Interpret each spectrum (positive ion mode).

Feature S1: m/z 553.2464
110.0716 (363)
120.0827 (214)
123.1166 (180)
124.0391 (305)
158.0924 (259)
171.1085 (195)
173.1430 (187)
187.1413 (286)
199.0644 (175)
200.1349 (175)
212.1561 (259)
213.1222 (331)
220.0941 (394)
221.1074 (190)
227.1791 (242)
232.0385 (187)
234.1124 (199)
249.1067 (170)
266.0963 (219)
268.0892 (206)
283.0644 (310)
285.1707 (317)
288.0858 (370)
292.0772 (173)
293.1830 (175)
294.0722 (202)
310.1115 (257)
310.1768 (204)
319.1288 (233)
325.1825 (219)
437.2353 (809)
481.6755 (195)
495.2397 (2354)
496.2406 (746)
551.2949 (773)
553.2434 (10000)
By mass alone: 158.0924 C6H12N3O2+, 123.1166 C9H15+. No formula scored well. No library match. Elutes at 188 s.

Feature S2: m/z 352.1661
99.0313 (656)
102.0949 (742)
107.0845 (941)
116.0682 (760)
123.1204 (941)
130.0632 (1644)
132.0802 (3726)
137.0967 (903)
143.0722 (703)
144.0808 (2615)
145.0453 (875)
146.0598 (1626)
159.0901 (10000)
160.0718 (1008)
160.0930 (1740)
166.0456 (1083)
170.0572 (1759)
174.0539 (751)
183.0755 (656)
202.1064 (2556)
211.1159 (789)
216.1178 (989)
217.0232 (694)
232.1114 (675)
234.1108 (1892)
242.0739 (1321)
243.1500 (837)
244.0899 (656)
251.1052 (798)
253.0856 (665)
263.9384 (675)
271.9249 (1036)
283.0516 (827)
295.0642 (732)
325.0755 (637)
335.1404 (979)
Tentatively Trp-Phe, NC(Cc1c[nH]c2ccccc12)C(=O)NC(Cc1ccccc1)C(=O)O or a related isomer (C20H21N3O3, [M+H]+). Likely class: Carboxylic acids and derivatives. (p = 0.58). Elutes at 199 s.
Fragment ions: m/z 335.1404 C20H19N2O3+ (NH3 lost); m/z 243.1500 C15H19N2O+; m/z 242.0739 C18H10O+•; m/z 232.1114 C17H14N+; m/z 170.0572 C6H8N3O3+; m/z 160.0718 C5H10N3O3+; m/z 146.0598 C9H8NO+; m/z 144.0808 C10H10N+; m/z 137.0967 C9H13O+; m/z 132.0802 C9H10N+
Candidates for C20H21N3O3 [M+H]+, with the chance of each: Trp-Phe, NC(Cc1c[nH]c2ccccc12)C(=O)NC(Cc1ccccc1)C(=O)O (0.21); other (0.79)

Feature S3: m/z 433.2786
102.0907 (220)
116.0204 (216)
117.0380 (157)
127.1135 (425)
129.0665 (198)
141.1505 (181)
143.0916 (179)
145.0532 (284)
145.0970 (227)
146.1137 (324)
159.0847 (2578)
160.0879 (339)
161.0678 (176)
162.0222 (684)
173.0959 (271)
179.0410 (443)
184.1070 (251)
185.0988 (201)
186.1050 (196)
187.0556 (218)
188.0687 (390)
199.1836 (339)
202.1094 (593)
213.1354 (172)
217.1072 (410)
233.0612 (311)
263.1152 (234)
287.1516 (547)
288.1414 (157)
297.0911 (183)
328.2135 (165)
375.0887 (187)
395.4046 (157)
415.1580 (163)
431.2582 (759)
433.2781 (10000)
By mass alone: 145.0970 C6H13N2O2+. No formula scored well. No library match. Elutes at 207 s.

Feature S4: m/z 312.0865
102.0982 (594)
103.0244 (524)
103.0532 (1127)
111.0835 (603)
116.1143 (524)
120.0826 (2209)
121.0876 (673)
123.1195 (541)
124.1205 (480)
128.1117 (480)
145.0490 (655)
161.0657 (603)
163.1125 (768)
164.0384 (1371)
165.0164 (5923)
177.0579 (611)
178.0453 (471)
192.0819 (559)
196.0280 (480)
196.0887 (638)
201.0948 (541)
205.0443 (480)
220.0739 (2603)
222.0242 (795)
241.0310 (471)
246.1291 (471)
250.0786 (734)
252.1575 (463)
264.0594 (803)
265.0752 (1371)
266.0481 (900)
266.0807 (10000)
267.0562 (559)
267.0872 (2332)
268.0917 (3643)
Best ion formula, uncertain: C17H14NO5+. Elutes at 226 s.

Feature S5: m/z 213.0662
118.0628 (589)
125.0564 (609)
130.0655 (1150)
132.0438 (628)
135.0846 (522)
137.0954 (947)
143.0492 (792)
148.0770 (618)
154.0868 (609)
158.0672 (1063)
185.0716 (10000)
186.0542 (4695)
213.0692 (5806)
Neutral losses: CO to 185.0716. By mass alone: 130.0655 C9H8N+. No formula scored well. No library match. Elutes at 236 s.

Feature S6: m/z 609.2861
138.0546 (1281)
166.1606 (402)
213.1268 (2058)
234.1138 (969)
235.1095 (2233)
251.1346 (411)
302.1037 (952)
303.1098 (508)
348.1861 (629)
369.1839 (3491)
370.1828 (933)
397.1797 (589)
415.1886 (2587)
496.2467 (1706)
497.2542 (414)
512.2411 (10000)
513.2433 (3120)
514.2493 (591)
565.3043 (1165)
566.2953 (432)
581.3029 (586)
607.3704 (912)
Likely formula C30H42N4O8 ([M+Na]+, ion C30H42N4NaO8+). A better scan would help confirm this. (p = 0.86). Elutes at 240 s.
Fragment ions: m/z 565.3043 C29H42N4NaO6+ (CO2 lost); m/z 302.1037 C16H16NO5+; m/z 251.1346 C8H19N4O5+; m/z 234.1138 C13H16NO3+; m/z 166.1606 C11H20N+; m/z 138.0546 C7H8NO2+

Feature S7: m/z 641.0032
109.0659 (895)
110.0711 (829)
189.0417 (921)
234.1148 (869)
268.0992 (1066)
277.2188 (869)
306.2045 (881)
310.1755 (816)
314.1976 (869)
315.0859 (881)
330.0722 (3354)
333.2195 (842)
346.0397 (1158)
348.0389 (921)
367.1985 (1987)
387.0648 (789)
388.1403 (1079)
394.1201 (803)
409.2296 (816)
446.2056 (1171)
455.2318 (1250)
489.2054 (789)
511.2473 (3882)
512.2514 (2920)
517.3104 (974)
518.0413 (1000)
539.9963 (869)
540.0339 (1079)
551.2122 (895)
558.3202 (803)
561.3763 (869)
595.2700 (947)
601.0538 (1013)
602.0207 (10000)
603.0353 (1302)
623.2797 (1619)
By mass alone: 110.0711 C5H8N3+, 109.0659 C7H9O+. No formula scored well. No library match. Elutes at 250 s.

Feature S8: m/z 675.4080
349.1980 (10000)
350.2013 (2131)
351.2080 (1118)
Best ion formula, uncertain: C36H60NaO10+. (p = 0.67). Elutes at 293 s.

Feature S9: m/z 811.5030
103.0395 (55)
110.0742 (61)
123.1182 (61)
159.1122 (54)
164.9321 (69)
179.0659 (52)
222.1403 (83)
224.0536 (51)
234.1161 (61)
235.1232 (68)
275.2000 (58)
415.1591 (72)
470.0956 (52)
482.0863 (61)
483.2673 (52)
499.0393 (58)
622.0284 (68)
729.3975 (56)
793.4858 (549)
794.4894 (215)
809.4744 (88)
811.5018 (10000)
By mass alone: 123.1182 C9H15+, 103.0395 C4H7O3+. No formula scored well. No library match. Elutes at 307 s.

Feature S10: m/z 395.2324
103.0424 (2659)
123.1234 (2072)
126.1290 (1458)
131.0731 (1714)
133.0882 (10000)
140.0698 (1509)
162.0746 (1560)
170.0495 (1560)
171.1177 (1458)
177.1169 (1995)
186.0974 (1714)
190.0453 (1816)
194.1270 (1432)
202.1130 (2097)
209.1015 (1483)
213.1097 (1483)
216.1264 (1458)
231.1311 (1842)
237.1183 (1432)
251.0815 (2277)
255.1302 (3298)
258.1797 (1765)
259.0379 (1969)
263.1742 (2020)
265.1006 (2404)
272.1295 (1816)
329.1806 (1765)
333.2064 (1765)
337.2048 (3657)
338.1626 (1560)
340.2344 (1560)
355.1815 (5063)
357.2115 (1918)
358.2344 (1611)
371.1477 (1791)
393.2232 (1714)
Best ion formula, uncertain: C24H31N2O3+. Much of the strong signal is not assigned to this ion. Elutes at 307 s.

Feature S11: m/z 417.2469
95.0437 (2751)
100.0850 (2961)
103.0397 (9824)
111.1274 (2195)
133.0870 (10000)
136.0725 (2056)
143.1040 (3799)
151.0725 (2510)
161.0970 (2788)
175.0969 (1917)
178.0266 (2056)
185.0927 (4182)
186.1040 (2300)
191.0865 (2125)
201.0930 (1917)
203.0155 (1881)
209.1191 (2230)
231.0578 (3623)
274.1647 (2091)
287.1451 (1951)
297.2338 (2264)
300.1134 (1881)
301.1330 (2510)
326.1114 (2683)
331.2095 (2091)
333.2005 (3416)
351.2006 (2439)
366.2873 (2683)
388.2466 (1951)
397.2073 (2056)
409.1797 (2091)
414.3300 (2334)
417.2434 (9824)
By mass alone: 133.0870 C6H13O3+, 103.0397 C4H7O3+. Often a marker: 133.0870 (polyethylene glycol unit); isomers are possible. No formula scored well. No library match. Elutes at 307 s.

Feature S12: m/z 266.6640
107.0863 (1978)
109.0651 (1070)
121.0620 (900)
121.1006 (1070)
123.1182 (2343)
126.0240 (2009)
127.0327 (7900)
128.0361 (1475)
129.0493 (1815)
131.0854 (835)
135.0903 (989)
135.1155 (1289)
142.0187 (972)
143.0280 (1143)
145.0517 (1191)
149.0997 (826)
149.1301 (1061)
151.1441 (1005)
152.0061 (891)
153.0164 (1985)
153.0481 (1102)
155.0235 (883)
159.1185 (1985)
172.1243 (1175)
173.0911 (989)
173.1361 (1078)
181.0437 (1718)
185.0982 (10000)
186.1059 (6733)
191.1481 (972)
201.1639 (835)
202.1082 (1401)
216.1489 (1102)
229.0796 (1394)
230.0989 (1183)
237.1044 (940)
No formula scored well. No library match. Elutes at 331 s.

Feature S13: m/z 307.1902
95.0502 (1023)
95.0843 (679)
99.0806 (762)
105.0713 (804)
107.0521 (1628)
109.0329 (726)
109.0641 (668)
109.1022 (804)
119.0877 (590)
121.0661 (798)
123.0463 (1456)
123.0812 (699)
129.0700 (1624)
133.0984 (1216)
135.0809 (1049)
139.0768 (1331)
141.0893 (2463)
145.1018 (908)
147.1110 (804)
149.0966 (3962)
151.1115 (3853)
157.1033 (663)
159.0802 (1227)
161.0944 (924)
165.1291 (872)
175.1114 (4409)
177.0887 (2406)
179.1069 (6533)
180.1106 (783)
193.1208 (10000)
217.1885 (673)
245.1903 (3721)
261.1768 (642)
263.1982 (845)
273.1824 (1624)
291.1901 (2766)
The ion is C18H27O4+. (p = 0.95). Elutes at 333 s.
Fragment ions: m/z 245.1903 C17H25O+ (CH2O3 lost); m/z 179.1069 C11H15O2+; m/z 175.1114 C12H15O+; m/z 165.1291 C11H17O+; m/z 159.0802 C11H11O+; m/z 151.1115 C10H15O+; m/z 149.0966 C10H13O+; m/z 145.1018 C11H13+; m/z 139.0768 C8H11O2+; m/z 135.0809 C9H11O+; m/z 129.0700 C10H9+; m/z 123.0812 C8H11O+; m/z 121.0661 C8H9O+; m/z 109.1022 C8H13+; m/z 109.0641 C7H9O+; m/z 105.0713 C8H9+; m/z 99.0806 C6H11O+; m/z 95.0502 C6H7O+

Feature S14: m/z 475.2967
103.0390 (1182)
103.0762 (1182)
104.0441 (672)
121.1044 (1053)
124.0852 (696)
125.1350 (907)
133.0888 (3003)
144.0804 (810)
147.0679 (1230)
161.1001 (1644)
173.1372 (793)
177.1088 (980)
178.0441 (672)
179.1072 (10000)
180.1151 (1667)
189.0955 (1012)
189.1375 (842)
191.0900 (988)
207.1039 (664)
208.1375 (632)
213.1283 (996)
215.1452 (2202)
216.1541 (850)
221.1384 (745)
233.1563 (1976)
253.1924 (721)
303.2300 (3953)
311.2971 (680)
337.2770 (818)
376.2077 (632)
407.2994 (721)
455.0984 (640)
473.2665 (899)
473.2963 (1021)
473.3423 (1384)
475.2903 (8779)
By mass alone: 103.0762 C5H11O2+, 103.0390 C4H7O3+. No formula scored well. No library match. Elutes at 383 s.

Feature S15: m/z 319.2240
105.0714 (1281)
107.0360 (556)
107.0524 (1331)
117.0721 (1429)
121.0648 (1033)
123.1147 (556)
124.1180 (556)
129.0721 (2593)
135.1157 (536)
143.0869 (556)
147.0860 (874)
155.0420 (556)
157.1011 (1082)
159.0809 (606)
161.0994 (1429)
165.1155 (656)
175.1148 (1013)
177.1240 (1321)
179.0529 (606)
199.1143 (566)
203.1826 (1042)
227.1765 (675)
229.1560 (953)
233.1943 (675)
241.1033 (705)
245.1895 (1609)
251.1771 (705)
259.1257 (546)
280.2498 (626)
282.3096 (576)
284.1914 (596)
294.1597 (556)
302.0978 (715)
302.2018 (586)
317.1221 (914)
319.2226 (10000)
By mass alone: 105.0714 C8H9+. No formula scored well. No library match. Elutes at 391 s.

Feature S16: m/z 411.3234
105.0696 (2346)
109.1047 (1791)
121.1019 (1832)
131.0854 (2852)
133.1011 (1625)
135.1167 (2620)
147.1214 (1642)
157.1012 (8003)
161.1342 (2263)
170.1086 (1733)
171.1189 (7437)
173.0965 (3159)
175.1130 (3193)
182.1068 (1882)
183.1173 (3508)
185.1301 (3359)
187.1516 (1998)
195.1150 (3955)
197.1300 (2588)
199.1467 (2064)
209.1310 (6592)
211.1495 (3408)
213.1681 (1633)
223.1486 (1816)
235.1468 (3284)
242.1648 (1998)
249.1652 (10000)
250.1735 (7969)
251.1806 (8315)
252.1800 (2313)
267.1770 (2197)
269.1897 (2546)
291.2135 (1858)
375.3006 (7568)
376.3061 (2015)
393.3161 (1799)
Best ion formula, uncertain: C28H43O2+. A better scan would help confirm this. Elutes at 394 s.

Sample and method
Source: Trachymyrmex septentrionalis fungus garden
MS platform: maXis
Sample: method: C18 reversed phase, ESI positive, maXis Q-TOF; extract: dichloromethane:methanol 2:1; material: fungus garden
Data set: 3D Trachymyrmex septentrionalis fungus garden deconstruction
Tags: Trachymyrmex septentrionalis, Fungus garden
Accession: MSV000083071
